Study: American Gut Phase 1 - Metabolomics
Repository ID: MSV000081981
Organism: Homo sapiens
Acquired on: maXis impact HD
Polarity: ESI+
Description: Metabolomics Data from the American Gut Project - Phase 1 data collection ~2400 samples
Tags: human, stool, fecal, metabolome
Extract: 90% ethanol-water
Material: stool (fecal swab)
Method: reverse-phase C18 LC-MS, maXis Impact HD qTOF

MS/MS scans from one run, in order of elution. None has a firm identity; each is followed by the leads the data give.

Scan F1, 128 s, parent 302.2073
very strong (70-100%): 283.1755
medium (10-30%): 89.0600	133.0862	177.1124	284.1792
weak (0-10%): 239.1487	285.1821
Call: Likely magnesium adduct ion: MgC16H31O2Na+. (p = 0.53)

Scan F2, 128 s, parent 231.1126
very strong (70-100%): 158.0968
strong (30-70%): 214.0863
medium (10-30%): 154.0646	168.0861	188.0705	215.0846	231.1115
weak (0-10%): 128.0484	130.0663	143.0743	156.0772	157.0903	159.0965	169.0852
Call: [M+H]+ of C13H14N2O2, probably Tetrahydroharman-3-carboxylic acid, CC1NC(C(=O)O)Cc2c1[nH]c1ccccc21. Likely class: Harmala alkaloids. This scan alone may not settle the call. (p = 0.80).
Peak assignments: m/z 130.0663 C9H8N+ indolylmethyl (quinolinium) | m/z 154.0646 C11H8N+ | m/z 158.0968 C11H12N+ | m/z 188.0705 C11H10NO2+ | m/z 214.0863 C13H12NO2+ | m/z 231.1115 C13H15N2O2+ (precursor)
Possible structures for C13H14N2O2 [M+H]+ (probability): 80% Tetrahydroharman-3-carboxylic acid, CC1NC(C(=O)O)Cc2c1[nH]c1ccccc21 | 20% something else

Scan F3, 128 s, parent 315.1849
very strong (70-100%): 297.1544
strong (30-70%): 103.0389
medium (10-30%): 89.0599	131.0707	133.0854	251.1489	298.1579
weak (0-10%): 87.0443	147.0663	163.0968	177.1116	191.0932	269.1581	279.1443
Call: Likely magnesium adduct ion: MgC15H31O3S+. (p = 0.50)

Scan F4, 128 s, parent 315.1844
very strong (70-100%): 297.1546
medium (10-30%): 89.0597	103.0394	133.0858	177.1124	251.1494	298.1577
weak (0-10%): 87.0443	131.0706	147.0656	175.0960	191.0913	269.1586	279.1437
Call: Likely magnesium adduct ion: MgC15H31O3S+. (p = 0.50)

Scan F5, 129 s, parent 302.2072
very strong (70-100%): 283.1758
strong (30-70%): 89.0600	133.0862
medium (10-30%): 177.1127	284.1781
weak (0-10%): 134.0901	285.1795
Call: Likely magnesium adduct ion: MgC16H31O2Na+. (p = 0.53)

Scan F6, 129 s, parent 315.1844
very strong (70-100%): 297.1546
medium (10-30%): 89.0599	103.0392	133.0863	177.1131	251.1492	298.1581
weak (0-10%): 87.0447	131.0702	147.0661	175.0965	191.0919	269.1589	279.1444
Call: Likely magnesium adduct ion: MgC15H31O3S+. (p = 0.50)

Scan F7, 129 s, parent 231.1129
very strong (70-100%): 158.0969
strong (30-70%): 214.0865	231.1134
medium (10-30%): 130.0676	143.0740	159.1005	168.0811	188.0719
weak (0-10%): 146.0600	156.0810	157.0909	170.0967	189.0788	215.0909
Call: [M+H]+ of C13H14N2O2, probably Tetrahydroharman-3-carboxylic acid, CC1NC(C(=O)O)Cc2c1[nH]c1ccccc21. Likely class: Harmala alkaloids. This scan alone may not settle the call. (p = 0.80).
Peak assignments: m/z 143.0740 C10H9N+• | m/z 146.0600 C9H8NO+ | m/z 156.0810 C11H10N+ | m/z 158.0969 C11H12N+ | m/z 168.0811 C12H10N+ | m/z 170.0967 C12H12N+ | m/z 188.0719 C11H10NO2+ | m/z 214.0865 C13H12NO2+ | m/z 231.1134 C13H15N2O2+ (precursor)
Possible structures for C13H14N2O2 [M+H]+ (probability): 80% Tetrahydroharman-3-carboxylic acid, CC1NC(C(=O)O)Cc2c1[nH]c1ccccc21 | 20% something else

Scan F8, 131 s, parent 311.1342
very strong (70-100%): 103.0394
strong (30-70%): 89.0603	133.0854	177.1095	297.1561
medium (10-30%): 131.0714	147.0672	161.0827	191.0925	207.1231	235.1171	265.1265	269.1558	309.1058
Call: Tentative composition C12H23O9+. (p = 0.81).
Peak assignments: m/z 89.0603 C4H9O2+ | m/z 103.0394 C4H7O3+ | m/z 131.0714 C6H11O3+ | m/z 191.0925 C8H15O5+ | m/z 207.1231 C9H19O5+ | m/z 235.1171 C10H19O6+

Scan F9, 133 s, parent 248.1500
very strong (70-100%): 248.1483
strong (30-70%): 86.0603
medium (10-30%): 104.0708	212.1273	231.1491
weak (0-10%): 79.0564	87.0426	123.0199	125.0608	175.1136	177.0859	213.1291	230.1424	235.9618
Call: Likely formula C11H21NO5 ([M+H]+, ion C11H22NO5+). Likely class: Carboxylic acids and derivatives. (p = 0.80).
Peak assignments: m/z 86.0603 C4H8NO+ | m/z 104.0708 C4H10NO2+ | m/z 125.0608 C7H9O2+ | m/z 248.1483 C11H22NO5+ (precursor)

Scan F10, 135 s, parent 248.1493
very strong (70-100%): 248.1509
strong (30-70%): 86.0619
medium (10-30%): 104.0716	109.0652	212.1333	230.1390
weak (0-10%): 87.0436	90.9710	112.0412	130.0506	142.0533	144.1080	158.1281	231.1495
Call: Likely formula C11H21NO5 ([M+H]+, ion C11H22NO5+).

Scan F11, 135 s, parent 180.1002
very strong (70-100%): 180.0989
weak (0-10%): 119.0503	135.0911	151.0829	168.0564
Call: Tentative composition C8H15NNaO2+. This scan alone may not settle the call.

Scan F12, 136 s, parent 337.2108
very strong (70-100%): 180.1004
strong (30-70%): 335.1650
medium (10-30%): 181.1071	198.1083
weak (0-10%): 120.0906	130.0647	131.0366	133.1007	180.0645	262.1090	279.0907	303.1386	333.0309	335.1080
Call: Tentative composition C16H30N2NaO4+. This scan alone may not settle the call. (p = 0.79).
Peak assignments: m/z 130.0647 C9H8N+ | m/z 180.1004 C8H15NNaO2+

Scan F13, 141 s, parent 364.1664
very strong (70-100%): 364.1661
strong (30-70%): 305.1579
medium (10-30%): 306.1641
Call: Tentative composition C21H22N3O3+. This scan alone may not settle the call.

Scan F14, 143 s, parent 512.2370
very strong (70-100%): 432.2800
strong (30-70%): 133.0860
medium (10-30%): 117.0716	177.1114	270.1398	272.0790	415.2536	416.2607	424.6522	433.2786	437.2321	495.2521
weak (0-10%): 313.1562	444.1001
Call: Tentative composition C18H42NO13S+. This scan alone may not settle the call.

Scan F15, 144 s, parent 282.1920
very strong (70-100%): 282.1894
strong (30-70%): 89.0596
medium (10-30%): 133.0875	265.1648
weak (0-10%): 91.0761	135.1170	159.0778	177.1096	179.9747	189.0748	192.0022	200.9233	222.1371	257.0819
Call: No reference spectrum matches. No formula scored well. Neutral losses: NH3 to 265.1648. By mass alone: 89.0596 C4H9O2+. Often a marker: 89.0596 (polyethylene glycol unit); isomers are possible.

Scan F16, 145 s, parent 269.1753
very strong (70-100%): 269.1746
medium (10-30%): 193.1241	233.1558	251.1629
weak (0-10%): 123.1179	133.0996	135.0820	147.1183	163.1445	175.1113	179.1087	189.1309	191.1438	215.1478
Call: Composition C15H25O4+; not identified further. This scan alone may not settle the call.

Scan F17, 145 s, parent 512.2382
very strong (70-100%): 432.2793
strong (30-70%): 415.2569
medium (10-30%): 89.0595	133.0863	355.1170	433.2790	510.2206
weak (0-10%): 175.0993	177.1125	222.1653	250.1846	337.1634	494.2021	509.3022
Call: Tentative composition C18H42NO13S+. This scan alone may not settle the call.

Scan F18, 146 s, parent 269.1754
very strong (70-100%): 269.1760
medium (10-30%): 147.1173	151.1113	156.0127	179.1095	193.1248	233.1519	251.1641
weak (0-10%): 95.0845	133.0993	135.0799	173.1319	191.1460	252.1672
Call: Composition C15H25O4+; not identified further.

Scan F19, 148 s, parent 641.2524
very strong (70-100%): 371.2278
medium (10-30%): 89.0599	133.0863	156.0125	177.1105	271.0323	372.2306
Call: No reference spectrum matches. No formula scored well. By mass alone: 89.0599 C4H9O2+. Often a marker: 89.0599 (polyethylene glycol unit); isomers are possible.

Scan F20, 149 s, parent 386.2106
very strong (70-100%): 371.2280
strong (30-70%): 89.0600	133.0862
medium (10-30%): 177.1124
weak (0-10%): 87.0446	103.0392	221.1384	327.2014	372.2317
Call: Likely magnesium adduct ion: MgC13H34N2O9+. This scan alone may not settle the call. (p = 0.73)

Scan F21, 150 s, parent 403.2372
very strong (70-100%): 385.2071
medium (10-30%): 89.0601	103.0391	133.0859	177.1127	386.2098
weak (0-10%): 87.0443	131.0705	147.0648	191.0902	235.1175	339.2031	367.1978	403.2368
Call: Likely magnesium adduct ion: MgC14H36N4O6Na+. (p = 0.73)

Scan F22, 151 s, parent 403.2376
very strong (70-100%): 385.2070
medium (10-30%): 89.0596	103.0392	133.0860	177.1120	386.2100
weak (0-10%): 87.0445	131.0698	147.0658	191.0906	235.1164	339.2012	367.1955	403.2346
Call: Likely magnesium adduct ion: MgC14H36N4O6Na+. (p = 0.73)

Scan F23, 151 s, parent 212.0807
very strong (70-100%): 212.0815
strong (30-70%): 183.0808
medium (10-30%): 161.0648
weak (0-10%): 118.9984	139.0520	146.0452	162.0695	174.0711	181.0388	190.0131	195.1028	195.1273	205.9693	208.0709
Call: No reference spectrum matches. No formula scored well. Neutral losses: CH5N to 181.0388. By mass alone: 146.0452 C5H8NO4+.

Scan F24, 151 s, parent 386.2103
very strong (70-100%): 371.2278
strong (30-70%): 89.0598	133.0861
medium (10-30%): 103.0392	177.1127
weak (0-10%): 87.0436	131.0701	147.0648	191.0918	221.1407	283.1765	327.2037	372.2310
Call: Likely magnesium adduct ion: MgC13H34N2O9+. (p = 0.74)

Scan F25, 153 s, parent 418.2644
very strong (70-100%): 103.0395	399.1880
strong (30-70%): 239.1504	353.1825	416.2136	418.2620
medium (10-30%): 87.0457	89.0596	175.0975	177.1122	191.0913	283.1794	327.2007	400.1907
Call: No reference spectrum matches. No formula scored well. Neutral losses: C3H9NO2 to 327.2007. By mass alone: 103.0395 C4H7O3+, 89.0596 C4H9O2+. Often a marker: 89.0596 (polyethylene glycol unit); isomers are possible.

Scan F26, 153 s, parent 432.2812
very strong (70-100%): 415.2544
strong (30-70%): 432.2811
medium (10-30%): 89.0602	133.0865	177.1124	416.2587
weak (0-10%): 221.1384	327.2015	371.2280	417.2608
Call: [M+NH4]+ of C18H38O10, probably Nonaethylene glycol, OCCOCCOCCOCCOCCOCCOCCOCCOCCO. (p = 0.87).
Peak assignments: m/z 89.0602 C4H9O2+ | m/z 177.1124 C8H17O4+ | m/z 221.1384 C10H21O5+ | m/z 327.2015 C14H31O8+ | m/z 415.2544 C18H39O10+ | m/z 432.2811 C18H42NO10+ (precursor)
Possible structures for C18H38O10 [M+NH4]+ (probability): 87% Nonaethylene glycol, OCCOCCOCCOCCOCCOCCOCCOCCOCCO | 13% something else

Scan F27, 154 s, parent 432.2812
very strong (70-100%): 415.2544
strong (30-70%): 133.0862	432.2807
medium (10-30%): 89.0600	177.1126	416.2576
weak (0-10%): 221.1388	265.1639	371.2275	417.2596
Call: [M+NH4]+ of C18H38O10, probably Nonaethylene glycol, OCCOCCOCCOCCOCCOCCOCCOCCOCCO. (p = 0.87).
Peak assignments: m/z 89.0600 C4H9O2+ | m/z 177.1126 C8H17O4+ | m/z 221.1388 C10H21O5+ | m/z 415.2544 C18H39O10+ | m/z 432.2807 C18H42NO10+ (precursor)
Possible structures for C18H38O10 [M+NH4]+ (probability): 87% Nonaethylene glycol, OCCOCCOCCOCCOCCOCCOCCOCCOCCO | 13% something else

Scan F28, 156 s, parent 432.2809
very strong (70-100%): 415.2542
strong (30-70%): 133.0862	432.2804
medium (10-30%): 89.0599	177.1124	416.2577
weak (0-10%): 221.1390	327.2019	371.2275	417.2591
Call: [M+NH4]+ of C18H38O10, probably Nonaethylene glycol, OCCOCCOCCOCCOCCOCCOCCOCCOCCO. (p = 0.87).
Peak assignments: m/z 89.0599 C4H9O2+ | m/z 177.1124 C8H17O4+ | m/z 221.1390 C10H21O5+ | m/z 415.2542 C18H39O10+ | m/z 432.2804 C18H42NO10+ (precursor)
Possible structures for C18H38O10 [M+NH4]+ (probability): 87% Nonaethylene glycol, OCCOCCOCCOCCOCCOCCOCCOCCOCCO | 13% something else

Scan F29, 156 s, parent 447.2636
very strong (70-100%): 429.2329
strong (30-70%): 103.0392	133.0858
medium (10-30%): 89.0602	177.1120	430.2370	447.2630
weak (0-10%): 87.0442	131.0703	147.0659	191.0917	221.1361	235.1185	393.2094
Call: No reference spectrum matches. No formula scored well. By mass alone: 147.0659 C6H11O4+, 131.0703 C6H11O3+, 103.0392 C4H7O3+, 89.0602 C4H9O2+, 87.0442 C4H7O2+. Often a marker: 89.0602 (polyethylene glycol unit); isomers are possible.
